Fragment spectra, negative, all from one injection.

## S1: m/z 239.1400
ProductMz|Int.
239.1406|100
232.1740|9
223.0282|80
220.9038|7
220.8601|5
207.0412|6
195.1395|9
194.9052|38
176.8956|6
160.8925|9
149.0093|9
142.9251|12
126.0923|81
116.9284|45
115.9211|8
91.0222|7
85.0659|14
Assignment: No annotation. The spectrum may be mixed. Retention 21.3 min. Energy setting: 40.

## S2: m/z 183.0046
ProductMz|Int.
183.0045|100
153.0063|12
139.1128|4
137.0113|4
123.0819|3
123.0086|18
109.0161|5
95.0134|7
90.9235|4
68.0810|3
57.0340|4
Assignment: Ion C6H3N2O5-, likely [M-H]- of C6H4N2O5; structure open. The spectrum may be mixed. Retention 21.3 min. Energy setting: 40.

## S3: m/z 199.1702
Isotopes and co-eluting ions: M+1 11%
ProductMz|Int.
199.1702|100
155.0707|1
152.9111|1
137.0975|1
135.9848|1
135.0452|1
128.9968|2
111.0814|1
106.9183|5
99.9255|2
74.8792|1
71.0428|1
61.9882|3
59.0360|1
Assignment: Ion formula C12H23O2-; adduct and structure open. Retention 21.4 min. Energy setting: 40.

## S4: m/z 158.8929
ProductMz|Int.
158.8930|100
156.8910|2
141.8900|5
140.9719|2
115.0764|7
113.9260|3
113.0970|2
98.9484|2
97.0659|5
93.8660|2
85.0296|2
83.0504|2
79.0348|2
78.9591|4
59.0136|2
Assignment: Unassigned. The spectrum may be mixed. Retention 21.4 min. Energy setting: 40.

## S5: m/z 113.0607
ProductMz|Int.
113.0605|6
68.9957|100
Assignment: Tentative composition C6H9O2-. This scan alone may not settle the call. Much of the strong signal is not assigned to this ion. The spectrum may be mixed. Retention 21.4 min. Energy setting: 40.

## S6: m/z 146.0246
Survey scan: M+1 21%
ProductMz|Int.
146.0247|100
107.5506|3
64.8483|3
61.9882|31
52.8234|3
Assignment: Ion formula C8H4NO2-; adduct and structure open. This scan alone may not settle the call. Retention 21.4 min. Energy setting: 40.

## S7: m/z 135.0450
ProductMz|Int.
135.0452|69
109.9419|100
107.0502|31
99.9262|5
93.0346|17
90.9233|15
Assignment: Ion C8H7O2-, likely [M-H]- of C8H8O2; structure open. The spectrum may be mixed. Retention 21.4 min. Energy setting: 40.

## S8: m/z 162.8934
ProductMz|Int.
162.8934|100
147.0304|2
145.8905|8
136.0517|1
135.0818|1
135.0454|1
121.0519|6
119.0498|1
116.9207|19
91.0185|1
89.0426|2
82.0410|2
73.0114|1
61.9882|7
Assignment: No confident match or formula. Retention 21.4 min. Energy setting: 40.

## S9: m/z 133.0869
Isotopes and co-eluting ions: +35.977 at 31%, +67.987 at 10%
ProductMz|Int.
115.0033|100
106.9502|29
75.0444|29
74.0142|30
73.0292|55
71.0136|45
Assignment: Ion formula C6H13O3-; adduct and structure open. Retention 21.4 min. Energy setting: 40.

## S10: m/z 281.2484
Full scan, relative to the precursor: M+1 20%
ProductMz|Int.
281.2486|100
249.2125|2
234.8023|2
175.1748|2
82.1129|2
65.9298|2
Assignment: Ion formula C18H33O2-; adduct and structure open. Retention 21.4 min. Energy setting: 40.

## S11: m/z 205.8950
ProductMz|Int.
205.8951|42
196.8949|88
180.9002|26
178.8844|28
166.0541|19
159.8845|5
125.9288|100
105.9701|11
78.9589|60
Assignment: Reads as inorganic or metal-containing ion. Retention 21.4 min. Energy setting: 40.

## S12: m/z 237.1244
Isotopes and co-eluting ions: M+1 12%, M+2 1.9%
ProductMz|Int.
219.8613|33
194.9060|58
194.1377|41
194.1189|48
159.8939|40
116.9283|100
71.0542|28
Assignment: Ion C12H17N2O3-, likely [M-H]- of C12H18N2O3; structure open. Much of the strong signal is not assigned to this ion. Retention 21.5 min. Energy setting: 40.

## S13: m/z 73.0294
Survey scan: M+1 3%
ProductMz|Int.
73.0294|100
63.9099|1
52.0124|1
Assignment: Tentative composition C3H5O2-. May be an in-source fragment. Retention 21.5 min. Energy setting: 40.

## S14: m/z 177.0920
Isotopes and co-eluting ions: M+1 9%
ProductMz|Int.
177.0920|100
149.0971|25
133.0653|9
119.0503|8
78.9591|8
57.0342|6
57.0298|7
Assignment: Ion C11H13O2-, likely [M-H]- of C11H14O2; structure open. Retention 21.6 min. Energy setting: 40.
Annotated peaks: 57.0342 C3H5O-; 119.0503 C8H7O- loss of C3H6O; 133.0653 C9H9O- loss of C2H4O; 149.0971 C10H13O- loss of CO; 177.0920 C11H13O2- (precursor)

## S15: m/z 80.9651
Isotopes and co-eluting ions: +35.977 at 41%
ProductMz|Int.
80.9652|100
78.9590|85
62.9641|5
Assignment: Reads as inorganic or metal-containing ion. Retention 21.6 min. Energy setting: 40.

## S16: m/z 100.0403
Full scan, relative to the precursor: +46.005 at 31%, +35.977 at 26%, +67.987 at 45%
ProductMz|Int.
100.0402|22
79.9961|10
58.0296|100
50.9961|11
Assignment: Ion C4H6NO2-, likely [M-H]- of C4H7NO2; structure open. Retention 21.6 min. Energy setting: 40.
Structure candidates for C4H7NO2 [M-H]-, most likely first: Diacetamide, CC(=O)NC(C)=O, p=0.35; other, p=0.65
Annotated peaks: 58.0296 C2H4NO- loss of C2H2O; 100.0402 C4H6NO2- (precursor)

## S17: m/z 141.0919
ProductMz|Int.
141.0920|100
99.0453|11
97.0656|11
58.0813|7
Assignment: Ion C8H13O2-, likely [M-H]- of C8H14O2; structure open. The spectrum may be mixed. Retention 21.6 min. Energy setting: 40.
Annotated peaks: 97.0656 C6H9O- loss of C2H4O; 99.0453 C5H7O2- loss of C3H6; 141.0920 C8H13O2- (precursor)

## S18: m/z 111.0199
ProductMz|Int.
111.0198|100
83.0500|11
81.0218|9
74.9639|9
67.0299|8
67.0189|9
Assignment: Ion C4H3N2O2-, likely [M-H]- of C4H4N2O2; structure open. The spectrum may be mixed. Retention 21.6 min. Energy setting: 40.

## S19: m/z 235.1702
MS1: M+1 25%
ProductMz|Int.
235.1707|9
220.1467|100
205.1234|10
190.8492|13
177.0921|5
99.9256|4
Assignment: Formula candidates: C15H23O2- 0.87. Top candidate: [M-H]- of C15H24O2. Under C15H23O2-: main product ions: 205.1234 C13H17O2-, 177.0921 C11H13O2-. Retention 21.6 min. Energy setting: 40.

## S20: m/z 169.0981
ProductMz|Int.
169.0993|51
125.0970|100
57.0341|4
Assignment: Ion formula C8H13N2O2-; adduct and structure open. The spectrum may be mixed. Retention 21.7 min. Energy setting: 40.

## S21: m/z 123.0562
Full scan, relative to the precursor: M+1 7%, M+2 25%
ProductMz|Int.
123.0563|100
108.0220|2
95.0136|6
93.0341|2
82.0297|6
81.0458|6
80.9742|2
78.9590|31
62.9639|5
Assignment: Ion C6H7N2O-, likely [M-H]- of C6H8N2O; structure open. Retention 21.7 min. Energy setting: 40.

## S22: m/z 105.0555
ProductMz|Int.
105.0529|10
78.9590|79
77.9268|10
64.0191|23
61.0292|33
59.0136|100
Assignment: Neutral losses: C2H6O to 59.0136. Retention 21.7 min. Energy setting: 40.

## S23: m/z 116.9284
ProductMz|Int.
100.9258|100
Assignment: Reads as inorganic or metal-containing ion. Retention 21.7 min. Energy setting: 40.

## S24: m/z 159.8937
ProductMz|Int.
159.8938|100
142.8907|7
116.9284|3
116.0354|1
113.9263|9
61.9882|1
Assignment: Reads as inorganic or metal-containing ion. Retention 21.7 min. Energy setting: 40.

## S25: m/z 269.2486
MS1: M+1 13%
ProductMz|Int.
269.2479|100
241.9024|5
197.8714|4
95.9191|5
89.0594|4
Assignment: Ion formula C17H33O2-; adduct and structure open. Retention 21.7 min. Energy setting: 40.

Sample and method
Instrument: Thermo Q Exactive HF-X Orbitrap
Method: data-dependent MS/MS, negative mode
Run type: pooled QC
Run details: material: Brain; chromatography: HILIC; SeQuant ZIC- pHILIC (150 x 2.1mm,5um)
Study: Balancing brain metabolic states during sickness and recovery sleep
